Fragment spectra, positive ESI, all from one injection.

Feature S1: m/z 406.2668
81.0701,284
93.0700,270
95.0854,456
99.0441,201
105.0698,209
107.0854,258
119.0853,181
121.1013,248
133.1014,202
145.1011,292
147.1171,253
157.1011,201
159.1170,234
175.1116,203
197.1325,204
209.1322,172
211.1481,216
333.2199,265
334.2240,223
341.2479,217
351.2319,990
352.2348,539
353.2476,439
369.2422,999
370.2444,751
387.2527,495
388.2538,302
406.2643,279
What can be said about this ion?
Ion C24H37O5+, likely [M+H]+ of C24H36O5; structure open. The selected precursor is its M+1 isotope peak. Retention time: 4.1 min.

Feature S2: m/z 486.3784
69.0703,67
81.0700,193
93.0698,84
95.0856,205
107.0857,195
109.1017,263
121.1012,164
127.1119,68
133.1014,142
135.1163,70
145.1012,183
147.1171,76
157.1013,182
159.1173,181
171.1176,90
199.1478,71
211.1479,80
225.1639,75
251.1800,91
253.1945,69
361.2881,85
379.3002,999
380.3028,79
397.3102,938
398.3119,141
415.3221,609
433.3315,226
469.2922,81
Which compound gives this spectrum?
Ion C27H52NO6+, likely [M+NH4]+ of C27H48O6; structure open. Class: Steroids and steroid derivatives. Retention time: 4.2 min.
Assigned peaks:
- m/z 69.0703 C5H9+
- m/z 81.0700 C6H9+
- m/z 93.0698 C7H9+
- m/z 95.0856 C7H11+
- m/z 107.0857 C8H11+
- m/z 109.1017 C8H13+
- m/z 121.1012 C9H13+
- m/z 127.1119 C8H15O+
- m/z 133.1014 C10H13+
- m/z 135.1163 C10H15+
- m/z 145.1012 C11H13+
- m/z 147.1171 C11H15+
- m/z 157.1013 C12H13+
- m/z 159.1173 C12H15+
- m/z 171.1176 C13H15+
- m/z 199.1478 C15H19+
- m/z 211.1479 C16H19+
- m/z 225.1639 C17H21+
- m/z 251.1800 C19H23+
- m/z 253.1945 C19H25+
- m/z 397.3102 C27H41O2+ (loss of H11NO4)
- m/z 415.3221 C27H43O3+ (loss of H9NO3)
- m/z 433.3315 C27H45O4+ (loss of 2 H2O + NH3)

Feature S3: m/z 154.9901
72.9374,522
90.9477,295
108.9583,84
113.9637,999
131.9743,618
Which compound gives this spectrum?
Likely inorganic or metal-containing ion. Retention time: 4.2 min.

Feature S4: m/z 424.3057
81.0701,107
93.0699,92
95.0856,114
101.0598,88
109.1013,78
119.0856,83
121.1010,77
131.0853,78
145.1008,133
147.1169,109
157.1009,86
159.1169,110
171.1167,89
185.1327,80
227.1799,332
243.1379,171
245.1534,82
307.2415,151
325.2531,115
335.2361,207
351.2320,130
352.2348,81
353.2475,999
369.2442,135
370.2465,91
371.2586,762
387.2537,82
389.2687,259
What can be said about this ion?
Likely CC(CCC(=O)O)C1CCC2C3C(=O)C(O)C4CC(O)CCC4(C)C3CCC12C or a close isomer (C24H38O5, [M+NH4]+). Class: Steroids and steroid derivatives. Retention time: 4.2 min.
Ranked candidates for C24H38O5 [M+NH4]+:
- CC(CCC(=O)O)C1CCC2C3C(=O)C(O)C4CC(O)CCC4(C)C3CCC12C (14%)
- not listed (86%)
Assigned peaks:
- m/z 81.0701 C6H9+
- m/z 93.0699 C7H9+
- m/z 95.0856 C7H11+
- m/z 101.0598 C5H9O2+
- m/z 109.1013 C8H13+
- m/z 119.0856 C9H11+
- m/z 121.1010 C9H13+
- m/z 131.0853 C10H11+
- m/z 145.1008 C11H13+
- m/z 147.1169 C11H15+
- m/z 157.1009 C12H13+
- m/z 159.1169 C12H15+
- m/z 171.1167 C13H15+
- m/z 185.1327 C14H17+
- m/z 227.1799 C17H23+ (loss of C7H19NO5)
- m/z 307.2415 C23H31+ (loss of CH11NO5)
- m/z 325.2531 C23H33O+ (loss of CH9NO4)
- m/z 335.2361 C24H31O+ (loss of H11NO4)
- m/z 353.2475 C24H33O2+ (loss of H9NO3)
- m/z 371.2586 C24H35O3+ (loss of 2 H2O + NH3)
- m/z 389.2687 C24H37O4+ (loss of H2O + NH3)

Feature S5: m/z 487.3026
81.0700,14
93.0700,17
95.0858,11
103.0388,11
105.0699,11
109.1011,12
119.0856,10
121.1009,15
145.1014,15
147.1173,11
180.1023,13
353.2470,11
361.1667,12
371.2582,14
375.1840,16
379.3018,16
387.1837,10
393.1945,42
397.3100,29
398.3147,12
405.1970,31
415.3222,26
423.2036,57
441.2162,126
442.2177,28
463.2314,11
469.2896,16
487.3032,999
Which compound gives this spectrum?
Ion formula C27H44NaO6+; adduct and structure open. Retention time: 4.1 min.

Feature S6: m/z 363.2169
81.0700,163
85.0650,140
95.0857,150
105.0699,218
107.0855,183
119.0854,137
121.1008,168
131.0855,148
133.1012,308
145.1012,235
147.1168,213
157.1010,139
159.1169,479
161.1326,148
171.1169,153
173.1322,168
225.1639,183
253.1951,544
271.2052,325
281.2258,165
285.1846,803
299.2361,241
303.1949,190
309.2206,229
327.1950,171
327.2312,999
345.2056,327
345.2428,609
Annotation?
Best ion formula, uncertain: C21H31O5+. Another ion of the same compound would help confirm this. Retention time: 4.2 min.
Assigned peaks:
- m/z 81.0700 C6H9+
- m/z 85.0650 C5H9O+
- m/z 95.0857 C7H11+
- m/z 105.0699 C8H9+
- m/z 107.0855 C8H11+
- m/z 119.0854 C9H11+
- m/z 121.1008 C9H13+
- m/z 131.0855 C10H11+
- m/z 133.1012 C10H13+
- m/z 145.1012 C11H13+
- m/z 147.1168 C11H15+
- m/z 157.1010 C12H13+
- m/z 159.1169 C12H15+
- m/z 161.1326 C12H17+
- m/z 171.1169 C13H15+ (loss of C8H16O5)
- m/z 173.1322 C13H17+ (loss of C8H14O5)
- m/z 225.1639 C17H21+ (loss of C4H10O5)
- m/z 253.1951 C19H25+ (loss of C2H6O5)
- m/z 271.2052 C19H27O+ (loss of C2H4O4)
- m/z 285.1846 C19H25O2+ (loss of C2H6O3)
- m/z 303.1949 C19H27O3+ (loss of C2H4O2)
- m/z 327.1950 C21H27O3+ (loss of 2 H2O)
- m/z 345.2056 C21H29O4+ (loss of H2O)

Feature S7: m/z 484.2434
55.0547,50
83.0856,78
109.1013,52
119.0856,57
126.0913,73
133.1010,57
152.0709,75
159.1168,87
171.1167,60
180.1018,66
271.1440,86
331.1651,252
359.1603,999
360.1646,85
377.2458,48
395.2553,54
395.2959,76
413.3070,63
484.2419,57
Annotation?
Best ion formula, uncertain: C26H34N3O6+. Retention time: 4.1 min.
Assigned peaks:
- m/z 55.0547 C4H7+
- m/z 83.0856 C6H11+
- m/z 109.1013 C8H13+
- m/z 119.0856 C9H11+
- m/z 126.0913 C7H12NO+
- m/z 133.1010 C10H13+
- m/z 152.0709 C8H10NO2+
- m/z 159.1168 C12H15+
- m/z 171.1167 C13H15+
- m/z 180.1018 C10H14NO2+
- m/z 271.1440 C16H19N2O2+
- m/z 331.1651 C18H23N2O4+ (loss of C8H11NO2)
- m/z 359.1603 C19H23N2O5+ (loss of C7H11NO)
- m/z 484.2419 C26H34N3O6+ (precursor)

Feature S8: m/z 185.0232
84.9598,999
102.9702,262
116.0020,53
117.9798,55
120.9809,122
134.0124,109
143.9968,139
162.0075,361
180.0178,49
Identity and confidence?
Reads as calcium adduct ion (CaC5H9N2O3+). Retention time: 4.2 min.

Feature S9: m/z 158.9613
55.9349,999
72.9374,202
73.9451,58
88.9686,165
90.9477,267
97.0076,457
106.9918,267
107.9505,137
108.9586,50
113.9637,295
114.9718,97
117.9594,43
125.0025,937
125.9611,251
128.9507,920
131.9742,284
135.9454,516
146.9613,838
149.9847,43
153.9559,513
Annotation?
Likely inorganic or metal-containing ion. Retention time: 4.2 min.

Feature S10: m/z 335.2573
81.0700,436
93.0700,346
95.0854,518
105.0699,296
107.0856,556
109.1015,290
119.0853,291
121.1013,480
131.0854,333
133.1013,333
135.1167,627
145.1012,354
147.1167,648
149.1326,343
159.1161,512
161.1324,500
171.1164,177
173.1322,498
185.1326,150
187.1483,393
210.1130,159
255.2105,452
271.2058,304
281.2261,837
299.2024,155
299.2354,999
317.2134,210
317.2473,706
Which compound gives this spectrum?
Ion formula C21H35O3+; adduct and structure open. Retention time: 4.2 min.
Assigned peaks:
- m/z 81.0700 C6H9+
- m/z 93.0700 C7H9+
- m/z 95.0854 C7H11+
- m/z 105.0699 C8H9+
- m/z 107.0856 C8H11+
- m/z 109.1015 C8H13+
- m/z 119.0853 C9H11+
- m/z 121.1013 C9H13+
- m/z 131.0854 C10H11+
- m/z 133.1013 C10H13+
- m/z 135.1167 C10H15+
- m/z 145.1012 C11H13+ (loss of C10H22O3)
- m/z 147.1167 C11H15+ (loss of C10H20O3)
- m/z 149.1326 C11H17+ (loss of C10H18O3)
- m/z 159.1161 C12H15+ (loss of C9H20O3)
- m/z 161.1324 C12H17+ (loss of C9H18O3)
- m/z 171.1164 C13H15+ (loss of C8H20O3)
- m/z 173.1322 C13H17+ (loss of C8H18O3)
- m/z 187.1483 C14H19+ (loss of C7H16O3)
- m/z 255.2105 C19H27+ (loss of C2H8O3)
- m/z 271.2058 C19H27O+ (loss of C2H8O2)
- m/z 281.2261 C21H29+ (loss of 3 H2O)
- m/z 317.2473 C21H33O2+ (loss of H2O)

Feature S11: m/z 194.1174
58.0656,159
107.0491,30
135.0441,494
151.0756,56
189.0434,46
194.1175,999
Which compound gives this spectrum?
[M]+ of C11H16NO2; best candidate, uncertain: (4-carboxyphenyl)methyl-trimethylazanium, C[N+](C)(C)Cc1ccc(C(=O)O)cc1. Retention time: 4.2 min.
Ranked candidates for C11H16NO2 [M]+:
- (4-carboxyphenyl)methyl-trimethylazanium, C[N+](C)(C)Cc1ccc(C(=O)O)cc1 (57%)
- (3-carboxyphenyl)methyl-trimethylazanium, C[N+](C)(C)Cc1cccc(C(=O)O)c1 (6%)
- not listed (37%)
Assigned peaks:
- m/z 58.0656 C3H8N+ (loss of C8H8O2)
- m/z 107.0491 C7H7O+ (loss of C4H9NO)
- m/z 135.0441 C8H7O2+ (loss of C3H9N)
- m/z 151.0756 C9H11O2+ (loss of C2H5N)
- m/z 194.1175 C11H16NO2+ (precursor)

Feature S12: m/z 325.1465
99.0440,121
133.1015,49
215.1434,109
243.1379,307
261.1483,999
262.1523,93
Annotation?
Small ions: 99.0440 C5H7O2+. Formula candidates: C17H25O4S+, score 0.29. Retention time: 4.1 min.

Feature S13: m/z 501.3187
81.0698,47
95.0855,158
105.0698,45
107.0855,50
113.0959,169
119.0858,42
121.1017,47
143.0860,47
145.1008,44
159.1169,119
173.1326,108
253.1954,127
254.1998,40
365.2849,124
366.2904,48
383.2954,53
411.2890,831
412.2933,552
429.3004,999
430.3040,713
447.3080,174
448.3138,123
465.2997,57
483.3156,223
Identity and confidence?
Small ions: 173.1326 C13H17+, 159.1169 C12H15+, 107.0855 C8H11+, 95.0855 C7H11+. Formula candidates: C28H46NaO6+, score 0.18. Retention time: 4.1 min.

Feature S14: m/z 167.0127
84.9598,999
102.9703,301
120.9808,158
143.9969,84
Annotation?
Likely inorganic or metal-containing ion. Retention time: 4.2 min.

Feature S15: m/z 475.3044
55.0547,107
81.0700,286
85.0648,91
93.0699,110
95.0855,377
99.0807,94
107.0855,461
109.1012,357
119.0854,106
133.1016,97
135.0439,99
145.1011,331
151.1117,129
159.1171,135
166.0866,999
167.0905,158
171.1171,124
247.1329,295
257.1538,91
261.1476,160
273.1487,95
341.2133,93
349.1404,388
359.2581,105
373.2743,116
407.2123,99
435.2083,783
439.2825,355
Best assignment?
Ion formula C28H43O6+; adduct and structure open. Retention time: 4.0 min.
Assigned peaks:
- m/z 55.0547 C4H7+
- m/z 81.0700 C6H9+
- m/z 85.0648 C5H9O+
- m/z 93.0699 C7H9+
- m/z 95.0855 C7H11+
- m/z 99.0807 C6H11O+
- m/z 107.0855 C8H11+
- m/z 109.1012 C8H13+
- m/z 119.0854 C9H11+
- m/z 133.1016 C10H13+
- m/z 135.0439 C8H7O2+
- m/z 145.1011 C11H13+
- m/z 151.1117 C10H15O+
- m/z 159.1171 C12H15+
- m/z 171.1171 C13H15+
- m/z 247.1329 C15H19O3+
- m/z 257.1538 C17H21O2+
- m/z 261.1476 C16H21O3+
- m/z 273.1487 C17H21O3+
- m/z 359.2581 C23H35O3+ (loss of C5H8O3)
- m/z 373.2743 C24H37O3+ (loss of C4H6O3)
- m/z 439.2825 C28H39O4+ (loss of 2 H2O)

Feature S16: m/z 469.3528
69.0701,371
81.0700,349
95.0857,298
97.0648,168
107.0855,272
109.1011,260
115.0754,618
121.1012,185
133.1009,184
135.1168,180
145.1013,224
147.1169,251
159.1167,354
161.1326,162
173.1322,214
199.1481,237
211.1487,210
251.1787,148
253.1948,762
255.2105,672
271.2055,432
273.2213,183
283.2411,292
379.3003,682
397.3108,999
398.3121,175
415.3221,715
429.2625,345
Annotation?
Ion C27H49O6+, likely [M+H]+ of C27H48O6; structure open. Class: Steroids and steroid derivatives. A better scan would help confirm this. Retention time: 4.2 min.
Assigned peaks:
- m/z 69.0701 C5H9+
- m/z 81.0700 C6H9+
- m/z 95.0857 C7H11+
- m/z 97.0648 C6H9O+
- m/z 107.0855 C8H11+
- m/z 109.1011 C8H13+
- m/z 115.0754 C6H11O2+
- m/z 121.1012 C9H13+
- m/z 133.1009 C10H13+
- m/z 135.1168 C10H15+
- m/z 145.1013 C11H13+
- m/z 147.1169 C11H15+
- m/z 159.1167 C12H15+
- m/z 161.1326 C12H17+
- m/z 173.1322 C13H17+
- m/z 199.1481 C15H19+
- m/z 211.1487 C16H19+
- m/z 251.1787 C19H23+
- m/z 253.1948 C19H25+
- m/z 255.2105 C19H27+
- m/z 379.3003 C27H39O+ (loss of H10O5)
- m/z 397.3108 C27H41O2+ (loss of H8O4)
- m/z 415.3221 C27H43O3+ (loss of 3 H2O)

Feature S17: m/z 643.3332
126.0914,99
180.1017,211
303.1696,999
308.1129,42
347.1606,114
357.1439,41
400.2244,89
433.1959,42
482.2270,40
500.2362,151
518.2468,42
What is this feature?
Ion C33H47N4O9+, likely [M+H]+ of C33H46N4O9; structure open. Retention time: 4.1 min.
Assigned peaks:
- m/z 126.0914 C7H12NO+
- m/z 180.1017 C10H14NO2+
- m/z 303.1696 C17H23N2O3+
- m/z 308.1129 C15H18NO6+
- m/z 347.1606 C18H23N2O5+
- m/z 357.1439 C19H21N2O5+
- m/z 433.1959 C22H29N2O7+
- m/z 482.2270 C26H32N3O6+ (loss of C7H15NO3)

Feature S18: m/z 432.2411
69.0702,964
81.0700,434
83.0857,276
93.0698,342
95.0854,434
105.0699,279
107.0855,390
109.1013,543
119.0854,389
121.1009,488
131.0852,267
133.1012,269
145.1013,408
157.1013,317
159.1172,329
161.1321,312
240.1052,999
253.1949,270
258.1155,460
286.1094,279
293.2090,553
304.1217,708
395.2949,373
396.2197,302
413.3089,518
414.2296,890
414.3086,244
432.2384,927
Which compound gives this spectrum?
Neutral losses: H2O to 414.2296, 2 H2O to 396.2197. Formula candidates: C21H38NO6S+, score 0.65. If right, neutral C21H37NO6S, [M+H]+. Assuming C21H38NO6S+: peaks explained: 414.2296 C21H36NO5S+, 396.2197 C21H34NO4S+, 304.1217 C13H22NO5S+, 286.1094 C13H20NO4S+, 258.1155 C12H20NO3S+, 253.1949 C19H25+, 240.1052 C12H18NO2S+, 161.1321 C12H17+, 159.1172 C12H15+, 157.1013 C12H13+, 145.1013 C11H13+, 133.1012 C10H13+, 131.0852 C10H11+, 121.1009 C9H13+, 119.0854 C9H11+, 109.1013 C8H13+, 107.0855 C8H11+, 105.0699 C8H9+, 95.0854 C7H11+, 93.0698 C7H9+, 83.0857 C6H11+, 81.0700 C6H9+, 69.0702 C5H9+. Retention time: 4.1 min.

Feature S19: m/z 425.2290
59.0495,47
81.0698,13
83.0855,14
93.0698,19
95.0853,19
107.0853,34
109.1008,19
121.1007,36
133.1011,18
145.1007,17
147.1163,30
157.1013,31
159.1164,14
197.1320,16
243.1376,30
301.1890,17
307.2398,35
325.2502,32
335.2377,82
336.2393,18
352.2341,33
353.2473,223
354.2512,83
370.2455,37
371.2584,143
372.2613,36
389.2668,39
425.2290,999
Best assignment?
[M+Na]+ of C24H34O5; a weak lead is Dehydrocholic acid, CC(CCC(=O)O)C1CCC2C3C(=O)CC4CC(=O)CCC4(C)C3CC(=O)C12C or something close to it. Retention time: 4.2 min.
Ranked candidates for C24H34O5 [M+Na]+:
- Dehydrocholic acid, CC(CCC(=O)O)C1CCC2C3C(=O)CC4CC(=O)CCC4(C)C3CC(=O)C12C (11%)
- Telocinobufagin, CC12CCC(O)CC1(O)CCC1C2CCC2(C)C(c3ccc(=O)oc3)CCC12O (8%)
- Gamabufotalin, CC12CCC(O)CC1CCC1C2C(O)CC2(C)C(c3ccc(=O)oc3)CCC12O (8%)
- 12alpha-hydroxybufalin, CC12CCC(O)CC1CCC1C2CC(O)C2(C)C(c3ccc(=O)oc3)CCC12O (6%)
- Bufogenin B, CC12CCC(O)CC1CCC1C2CCC2(C)C(c3ccc(=O)oc3)C(O)CC12O (5%)
- not listed (62%)
Assigned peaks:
- m/z 59.0495 C3H7O+
- m/z 81.0698 C6H9+
- m/z 83.0855 C6H11+
- m/z 93.0698 C7H9+
- m/z 95.0853 C7H11+
- m/z 107.0853 C8H11+
- m/z 109.1008 C8H13+
- m/z 121.1007 C9H13+
- m/z 133.1011 C10H13+
- m/z 145.1007 C11H13+
- m/z 147.1163 C11H15+
- m/z 157.1013 C12H13+
- m/z 159.1164 C12H15+
- m/z 197.1320 C15H17+
- m/z 243.1376 C16H19O2+ (loss of C8H15NaO3)
- m/z 325.2502 C21H34NaO+ (loss of C3O4)
- m/z 425.2290 C24H34NaO5+ (precursor)

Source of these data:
Sample origin: Rattus norvegicus
Mass spectrometer: maXis
Preparation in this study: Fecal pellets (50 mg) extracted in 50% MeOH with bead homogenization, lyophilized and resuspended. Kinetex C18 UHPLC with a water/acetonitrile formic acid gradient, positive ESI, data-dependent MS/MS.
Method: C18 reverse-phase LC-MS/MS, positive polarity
Material: feces
Title: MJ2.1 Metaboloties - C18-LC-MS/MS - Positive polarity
